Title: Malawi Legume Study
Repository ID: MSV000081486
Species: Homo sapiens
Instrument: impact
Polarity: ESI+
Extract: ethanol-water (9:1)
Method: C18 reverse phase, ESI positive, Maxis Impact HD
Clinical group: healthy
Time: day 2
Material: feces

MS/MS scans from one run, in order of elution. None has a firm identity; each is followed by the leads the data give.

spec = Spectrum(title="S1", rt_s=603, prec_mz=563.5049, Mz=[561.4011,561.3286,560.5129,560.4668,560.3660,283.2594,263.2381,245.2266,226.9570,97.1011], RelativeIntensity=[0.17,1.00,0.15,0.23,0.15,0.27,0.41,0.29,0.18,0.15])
Ion formula probably C36H67O4+. Some main peaks are unassigned, so the spectrum may be mixed.

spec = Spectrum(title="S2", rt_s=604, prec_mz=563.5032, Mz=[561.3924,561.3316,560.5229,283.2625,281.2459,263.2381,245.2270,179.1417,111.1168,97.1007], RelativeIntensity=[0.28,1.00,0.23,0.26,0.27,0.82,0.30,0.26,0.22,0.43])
Ion formula probably C36H67O4+. Estimated probability 0.57.
Peak formulas, by exact mass: 283.2625 = C18H35O2+; 281.2459 = C18H33O2+; 263.2381 = C18H31O+; 245.2270 = C18H29+; 179.1417 = C12H19O+; 111.1168 = C8H15+; 97.1007 = C7H13+
Ranked candidates for C36H66O4 [M+H]+: 0.04 [(Z)-octadec-9-enoyl] (Z)-12-hydroxyoctadec-9-enoate, CCCCCCCCC=CCCCCCCCC(=O)OC(=O)CCCCCCCC=CCC(O)CCCCCC; 0.03 FAHFA 36:2, CCCCCC=CCC=CCCCCCCCC(=O)OC(CCCCCCCCC)CCCCCCCC(=O)O; 0.03 18-[(9Z,12Z)-octadeca-9,12-dienoyl]oxyoctadecanoic acid, CCCCCC=CCC=CCCCCCCCC(=O)OCCCCCCCCCCCCCCCCCC(=O)O; 0.90 not listed

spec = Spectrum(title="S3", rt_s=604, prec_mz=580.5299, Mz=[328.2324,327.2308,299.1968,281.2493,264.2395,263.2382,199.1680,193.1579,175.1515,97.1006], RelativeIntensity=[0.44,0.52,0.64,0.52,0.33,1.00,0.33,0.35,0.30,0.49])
Ion formula probably C36H70NO4+. Some main peaks are unassigned, so the spectrum may be mixed.
